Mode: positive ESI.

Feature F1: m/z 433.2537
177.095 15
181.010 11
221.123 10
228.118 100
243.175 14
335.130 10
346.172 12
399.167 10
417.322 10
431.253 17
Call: Tentatively Dexpanthenol, CC(C)(CO)C(O)C(=O)NCCCO (C9H19NO4, [2M+Na]+). Another ion of the same compound would help confirm this. Observed at 4.5 min.
Peaks:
243.175 = C17H23O+
228.118 = C9H19NNaO4+

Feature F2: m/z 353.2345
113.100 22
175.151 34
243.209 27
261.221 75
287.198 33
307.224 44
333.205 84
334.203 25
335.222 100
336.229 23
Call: Ion formula probably C20H33O5+. Observed at 4.6 min.
Peaks:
335.222 = C20H31O4+ (H2O lost)
307.224 = C19H31O3+ (CH2O2 lost)
287.198 = C19H27O2+ (CH6O3 lost)
261.221 = C18H29O+ (C2H4O4 lost)
243.209 = C18H27+

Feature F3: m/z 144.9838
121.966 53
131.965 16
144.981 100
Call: Ion formula probably C5H2N2NaS+. A better scan would help confirm this. Observed at 4.5 min.

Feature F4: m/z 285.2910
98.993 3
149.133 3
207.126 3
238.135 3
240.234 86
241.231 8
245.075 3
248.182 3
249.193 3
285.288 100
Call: [M+H]+ of C17H36N2O; a weak lead is N-[3-(Dimethylamino)propyl]dodecanamide, CCCCCCCCCCCC(=O)NCCCN(C)C or something close to it. A better scan would help confirm this. Observed at 4.7 min.
Peaks:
285.288 = C17H37N2O+ precursor
240.234 = C15H30NO+ (C2H7N lost)
Chance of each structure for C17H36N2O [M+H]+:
N-[3-(Dimethylamino)propyl]dodecanamide, CCCCCCCCCCCC(=O)NCCCN(C)C, p=0.51
not listed, p=0.49

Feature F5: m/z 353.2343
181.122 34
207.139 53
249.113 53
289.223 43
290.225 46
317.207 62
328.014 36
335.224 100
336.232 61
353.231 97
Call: The ion is C20H33O5+. A better scan would help confirm this. Observed at 4.5 min.

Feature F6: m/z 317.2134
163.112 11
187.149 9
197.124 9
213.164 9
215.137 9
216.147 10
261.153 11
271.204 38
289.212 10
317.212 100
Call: Ion formula probably C20H29O3+. Observed at 4.6 min.

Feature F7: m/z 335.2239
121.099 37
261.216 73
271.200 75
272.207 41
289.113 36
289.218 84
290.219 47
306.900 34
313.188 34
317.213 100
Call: Precursor loses H2O to 317.213, CH2O2 to 289.218. Observed at 4.5 min.

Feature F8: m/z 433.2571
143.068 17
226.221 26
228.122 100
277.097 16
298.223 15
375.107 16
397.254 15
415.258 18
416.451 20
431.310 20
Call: Tentatively Dexpanthenol, CC(C)(CO)C(O)C(=O)NCCCO (C9H19NO4, [2M+Na]+). Another ion of the same compound would help confirm this. Observed at 4.4 min.
Peaks:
397.254 = C17H37N2O8+ (CHNa lost)

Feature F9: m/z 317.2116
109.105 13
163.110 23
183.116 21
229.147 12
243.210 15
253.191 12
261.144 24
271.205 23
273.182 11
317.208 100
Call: C20H29O3+; most likely C20H28O3 as [M+H]+. No structure assigned. Observed at 4.6 min.

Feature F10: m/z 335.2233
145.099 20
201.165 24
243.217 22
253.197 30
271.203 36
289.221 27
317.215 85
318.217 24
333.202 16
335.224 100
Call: C20H31O4+; most likely C20H30O4 as [M+H]+. No structure assigned. Observed at 4.5 min.

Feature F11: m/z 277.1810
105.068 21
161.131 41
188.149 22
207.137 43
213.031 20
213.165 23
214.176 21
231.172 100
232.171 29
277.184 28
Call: Ion formula probably C17H25O3+. Observed at 4.4 min.
Peaks:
231.172 = C16H23O+ (CH2O2 lost)
213.165 = C16H21+ (CH2O2 + H2O lost)
207.137 = C13H19O2+ (C4H6O lost)
161.131 = C12H17+
105.068 = C8H9+

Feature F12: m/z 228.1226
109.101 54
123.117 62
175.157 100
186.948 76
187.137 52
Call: The ion is C9H19NNaO4+. Another ion of the same compound would help confirm this. Observed at 4.6 min.

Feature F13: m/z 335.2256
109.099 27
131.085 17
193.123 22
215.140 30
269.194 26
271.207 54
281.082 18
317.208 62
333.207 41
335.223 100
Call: Ion formula probably C20H31O4+. A better scan would help confirm this. Observed at 4.6 min.

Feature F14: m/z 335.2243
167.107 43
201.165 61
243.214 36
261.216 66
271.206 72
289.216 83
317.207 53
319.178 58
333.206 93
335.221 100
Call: Ion formula probably C20H31O4+. Observed at 4.6 min.

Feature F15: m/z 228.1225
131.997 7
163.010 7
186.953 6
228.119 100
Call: Ion formula probably C9H19NNaO4+. Another ion of the same compound would help confirm this. Observed at 4.8 min.

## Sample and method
Organism: Homo sapiens
MS platform: maXis
Study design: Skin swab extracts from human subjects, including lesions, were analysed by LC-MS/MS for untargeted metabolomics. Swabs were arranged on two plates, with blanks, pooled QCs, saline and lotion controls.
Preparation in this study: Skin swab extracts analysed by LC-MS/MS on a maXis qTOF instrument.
Sample metadata: material: skin swab extract
Project: skin swabs
Repository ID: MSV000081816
